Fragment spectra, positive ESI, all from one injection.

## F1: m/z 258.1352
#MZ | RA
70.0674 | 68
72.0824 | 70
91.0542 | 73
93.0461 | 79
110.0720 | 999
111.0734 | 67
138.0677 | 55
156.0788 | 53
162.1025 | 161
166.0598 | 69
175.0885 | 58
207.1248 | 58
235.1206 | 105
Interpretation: Ranked ion formulas (unconfirmed): C13H16N5O+ 0.52. The first would be C13H15N5O as [M+H]+. Assuming C13H16N5O+: main product ions: 175.0885 C10H11N2O+, 162.1025 C9H12N3+, 138.0677 C6H8N3O+, 110.0720 C5H8N3+, 93.0461 C5H5N2+, 91.0542 C7H7+. It comes off at 74 s.

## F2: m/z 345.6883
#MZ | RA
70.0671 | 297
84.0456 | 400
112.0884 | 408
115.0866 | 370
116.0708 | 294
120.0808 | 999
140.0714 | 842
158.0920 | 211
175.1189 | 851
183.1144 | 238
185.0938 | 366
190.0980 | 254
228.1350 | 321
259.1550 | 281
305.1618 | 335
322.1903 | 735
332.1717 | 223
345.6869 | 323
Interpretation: Low-mass fragments fit 116.0708 C5H10NO2+, 115.0866 C5H11N2O+, 84.0456 C4H6NO+. Possible markers: 84.0456 (glutamate or glutamine fragment). It comes off at 76 s.

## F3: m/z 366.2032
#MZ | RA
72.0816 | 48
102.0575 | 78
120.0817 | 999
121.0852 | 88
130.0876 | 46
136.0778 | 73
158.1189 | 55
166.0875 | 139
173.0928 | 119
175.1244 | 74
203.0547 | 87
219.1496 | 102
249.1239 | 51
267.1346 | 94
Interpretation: Tentatively Val-Phe-Thr, CC(C)C(N)C(=O)NC(Cc1ccccc1)C(=O)NC(C(=O)O)C(C)O or a related isomer (C18H27N3O5, [M+H]+). It comes off at 105 s.
Peak assignments: m/z 72.0816 C4H10N+ | m/z 130.0876 C6H12NO2+ | m/z 158.1189 C8H16NO2+ | m/z 166.0875 C9H12NO2+ | m/z 173.0928 C7H13N2O3+ | m/z 175.1244 C11H15N2+ | m/z 219.1496 C13H19N2O+ | m/z 249.1239 C13H17N2O3+ | m/z 267.1346 C13H19N2O4+
Ranked candidates for C18H27N3O5 [M+H]+: Val-Phe-Thr, CC(C)C(N)C(=O)NC(Cc1ccccc1)C(=O)NC(C(=O)O)C(C)O 16% | none of these 84%

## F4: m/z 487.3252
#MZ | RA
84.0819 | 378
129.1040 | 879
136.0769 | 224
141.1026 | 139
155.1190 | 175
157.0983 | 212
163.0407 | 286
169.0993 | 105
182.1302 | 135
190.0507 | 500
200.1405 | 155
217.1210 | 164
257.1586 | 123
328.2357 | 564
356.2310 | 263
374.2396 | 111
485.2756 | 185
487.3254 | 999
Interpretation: Low-mass fragments fit 155.1190 C8H15N2O+, 136.0769 C8H10NO+, 84.0819 C5H10N+. Possible markers: 136.0769 (tyrosine immonium), 84.0819 (lysine or pipecolate immonium). It comes off at 85 s.

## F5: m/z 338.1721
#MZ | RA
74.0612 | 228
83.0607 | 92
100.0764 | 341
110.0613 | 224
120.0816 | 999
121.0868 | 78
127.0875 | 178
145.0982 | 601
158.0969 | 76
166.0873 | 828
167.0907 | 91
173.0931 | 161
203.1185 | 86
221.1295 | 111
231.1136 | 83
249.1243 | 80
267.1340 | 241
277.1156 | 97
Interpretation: Tentatively Ala-Thr-Phe, CC(N)C(=O)NC(C(=O)NC(Cc1ccccc1)C(=O)O)C(C)O or a related isomer (C16H23N3O5, [M+H]+). It comes off at 96 s.
Peak assignments: m/z 74.0612 C3H8NO+ | m/z 83.0607 C4H7N2+ | m/z 100.0764 C5H10NO+ | m/z 110.0613 C6H8NO+ | m/z 127.0875 C6H11N2O+ | m/z 145.0982 C6H13N2O2+ | m/z 158.0969 C11H12N+ | m/z 166.0873 C9H12NO2+ | m/z 173.0931 C7H13N2O3+ | m/z 203.1185 C12H15N2O+ | m/z 221.1295 C12H17N2O2+ | m/z 231.1136 C13H15N2O2+ | m/z 249.1243 C13H17N2O3+ | m/z 267.1340 C13H19N2O4+
Ranked candidates for C16H23N3O5 [M+H]+: Ala-Thr-Phe, CC(N)C(=O)NC(C(=O)NC(Cc1ccccc1)C(=O)O)C(C)O 62% | Thr-Ala-Phe, CC(NC(=O)C(N)C(C)O)C(=O)NC(Cc1ccccc1)C(=O)O 5% | none of these 33%

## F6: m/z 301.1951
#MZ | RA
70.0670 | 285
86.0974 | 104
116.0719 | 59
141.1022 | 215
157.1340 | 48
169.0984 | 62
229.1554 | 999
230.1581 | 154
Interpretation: Low-mass fragments fit 116.0719 C5H10NO2+, 86.0974 C5H12N+. It comes off at 87 s.

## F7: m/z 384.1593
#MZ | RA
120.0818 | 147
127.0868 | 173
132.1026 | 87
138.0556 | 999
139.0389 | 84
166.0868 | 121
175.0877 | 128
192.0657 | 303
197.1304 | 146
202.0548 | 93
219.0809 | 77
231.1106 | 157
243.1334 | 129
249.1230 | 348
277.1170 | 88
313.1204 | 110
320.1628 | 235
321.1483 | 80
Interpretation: Unassigned. It comes off at 102 s.

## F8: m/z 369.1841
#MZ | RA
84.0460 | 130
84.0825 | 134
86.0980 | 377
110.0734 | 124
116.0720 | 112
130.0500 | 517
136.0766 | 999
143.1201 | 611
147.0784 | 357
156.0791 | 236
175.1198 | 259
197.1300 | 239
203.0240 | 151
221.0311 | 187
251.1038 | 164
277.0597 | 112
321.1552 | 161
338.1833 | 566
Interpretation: Low-mass fragments fit 136.0766 C8H10NO+, 130.0500 C5H8NO3+, 116.0720 C5H10NO2+. Possible markers: 136.0766 (tyrosine immonium). It comes off at 95 s.

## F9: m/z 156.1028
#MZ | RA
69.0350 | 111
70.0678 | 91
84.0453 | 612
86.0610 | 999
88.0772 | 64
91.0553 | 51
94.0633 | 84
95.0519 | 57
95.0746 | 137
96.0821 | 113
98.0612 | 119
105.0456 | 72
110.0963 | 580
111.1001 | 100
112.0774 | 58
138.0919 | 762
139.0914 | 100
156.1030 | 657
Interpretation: Ion C8H14NO2+, likely [M+H]+ of C8H13NO2; structure open. It comes off at 73 s.
Peak assignments: m/z 84.0453 C4H6NO+ | m/z 86.0610 C4H8NO+ | m/z 91.0553 C7H7+ | m/z 96.0821 C6H10N+ | m/z 98.0612 C5H8NO+ | m/z 110.0963 C7H12N+ | m/z 138.0919 C8H12NO+ | m/z 156.1030 C8H14NO2+ (precursor)

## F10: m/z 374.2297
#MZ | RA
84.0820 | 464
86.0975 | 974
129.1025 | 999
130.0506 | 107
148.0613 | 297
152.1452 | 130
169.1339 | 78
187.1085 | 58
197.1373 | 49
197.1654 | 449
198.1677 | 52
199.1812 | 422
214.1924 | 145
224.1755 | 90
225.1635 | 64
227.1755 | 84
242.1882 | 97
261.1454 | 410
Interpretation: Ion C17H32N3O6+, likely [M+H]+ of C17H31N3O6; structure open. This scan alone may not settle the call. It comes off at 97 s.
Peak assignments: m/z 84.0820 C5H10N+ | m/z 86.0975 C5H12N+ | m/z 129.1025 C6H13N2O+ | m/z 130.0506 C5H8NO3+ | m/z 148.0613 C5H10NO4+ | m/z 169.1339 C9H17N2O+ | m/z 187.1085 C8H15N2O3+ | m/z 197.1654 C11H21N2O+ | m/z 199.1812 C11H23N2O+ | m/z 214.1924 C11H24N3O+ | m/z 224.1755 C12H22N3O+ | m/z 227.1755 C12H23N2O2+ | m/z 242.1882 C12H24N3O2+ | m/z 261.1454 C11H21N2O5+
Ranked candidates for C17H31N3O6 [M+H]+: Ile-Ile-Glu, CCC(C)C(N)C(=O)NC(C(=O)NC(CCC(=O)O)C(=O)O)C(C)CC 4% | Leu-Leu-Glu, CC(C)CC(N)C(=O)NC(CC(C)C)C(=O)NC(CCC(=O)O)C(=O)O 4% | Ile-Leu-Glu, CCC(C)C(N)C(=O)NC(CC(C)C)C(=O)NC(CCC(=O)O)C(=O)O 3% | none of these 89%

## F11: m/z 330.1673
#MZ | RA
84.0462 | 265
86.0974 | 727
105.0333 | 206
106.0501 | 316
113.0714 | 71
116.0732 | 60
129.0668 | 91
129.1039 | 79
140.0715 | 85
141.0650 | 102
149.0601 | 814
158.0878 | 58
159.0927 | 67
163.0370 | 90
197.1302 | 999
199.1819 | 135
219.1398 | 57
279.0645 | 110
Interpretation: Ion C14H24N3O6+, likely [M+H]+ of C14H23N3O6; structure open. It comes off at 90 s.
Peak assignments: m/z 86.0974 C5H12N+ | m/z 105.0333 C7H5O+ | m/z 106.0501 C3H8NO3+ | m/z 113.0714 C5H9N2O+ | m/z 129.0668 C5H9N2O2+ | m/z 140.0715 C7H10NO2+ | m/z 149.0601 C9H9O2+ | m/z 159.0927 C10H11N2+ | m/z 197.1302 C10H17N2O2+ | m/z 199.1819 C11H23N2O+
Ranked candidates: CC(C)CC(NC(=O)C1CCC(=O)N1)C(=O)NC(CO)C(=O)O as [M+H]+ (in silico) 9% | Glu-Leu-Ser, CC(C)CC(NC(=O)C(N)CCC(=O)O)C(=O)NC(CO)C(=O)O as [M+H-H2O]+ 6% | none of these 85%

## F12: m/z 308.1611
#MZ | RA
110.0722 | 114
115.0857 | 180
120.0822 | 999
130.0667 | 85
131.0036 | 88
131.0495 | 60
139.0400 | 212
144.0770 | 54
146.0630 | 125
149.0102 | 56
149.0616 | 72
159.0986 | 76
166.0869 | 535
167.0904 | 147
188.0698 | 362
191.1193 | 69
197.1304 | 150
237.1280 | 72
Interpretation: Tentative composition C15H22N3O4+. It comes off at 102 s.
Peak assignments: m/z 110.0722 C5H8N3+ | m/z 130.0667 C9H8N+ | m/z 131.0495 C9H7O+ | m/z 139.0400 C7H7O3+ | m/z 144.0770 C5H10N3O2+ | m/z 166.0869 C9H12NO2+ | m/z 191.1193 C11H15N2O+ | m/z 197.1304 C10H17N2O2+

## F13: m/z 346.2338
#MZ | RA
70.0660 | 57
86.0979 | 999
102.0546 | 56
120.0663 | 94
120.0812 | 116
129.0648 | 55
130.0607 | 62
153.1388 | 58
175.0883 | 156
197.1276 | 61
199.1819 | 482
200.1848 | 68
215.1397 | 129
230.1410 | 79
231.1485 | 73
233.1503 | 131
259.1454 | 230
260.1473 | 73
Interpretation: Ion C16H32N3O5+, likely [M+H]+ of C16H31N3O5; structure open. It comes off at 111 s.

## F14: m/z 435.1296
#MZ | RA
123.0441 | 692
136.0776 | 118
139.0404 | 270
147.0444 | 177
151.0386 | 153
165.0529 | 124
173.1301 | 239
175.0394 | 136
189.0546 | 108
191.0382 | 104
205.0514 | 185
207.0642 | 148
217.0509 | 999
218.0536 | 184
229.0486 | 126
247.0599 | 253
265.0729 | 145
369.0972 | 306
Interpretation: Ion C21H23O10+, likely [M+H]+ of C21H22O10; structure open. It comes off at 110 s.
Peak assignments: m/z 123.0441 C7H7O2+ | m/z 139.0404 C7H7O3+ | m/z 147.0444 C9H7O2+ | m/z 175.0394 C10H7O3+ | m/z 189.0546 C11H9O3+ | m/z 205.0514 C11H9O4+ | m/z 217.0509 C12H9O4+ | m/z 247.0599 C13H11O5+ | m/z 265.0729 C13H13O6+ | m/z 369.0972 C20H17O7+

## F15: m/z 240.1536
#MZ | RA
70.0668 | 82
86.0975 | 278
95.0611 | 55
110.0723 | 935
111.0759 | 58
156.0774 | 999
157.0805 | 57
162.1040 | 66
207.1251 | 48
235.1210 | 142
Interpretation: Low-mass fragments fit 95.0611 C5H7N2+, 86.0975 C5H12N+. Possible markers: 86.0975 (leucine or isoleucine immonium). It comes off at 82 s.

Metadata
Source given for the study: food metagenome
Acquired on: maXis
Study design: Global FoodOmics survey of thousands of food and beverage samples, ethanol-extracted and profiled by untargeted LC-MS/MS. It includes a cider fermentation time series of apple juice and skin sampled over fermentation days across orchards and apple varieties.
This injection: method: C18 reverse phase, positive ESI, maXis Impact HD; extract: ethanol-water; material: beverage
Study: GFOP - Food - Plate1-26;28
Accession: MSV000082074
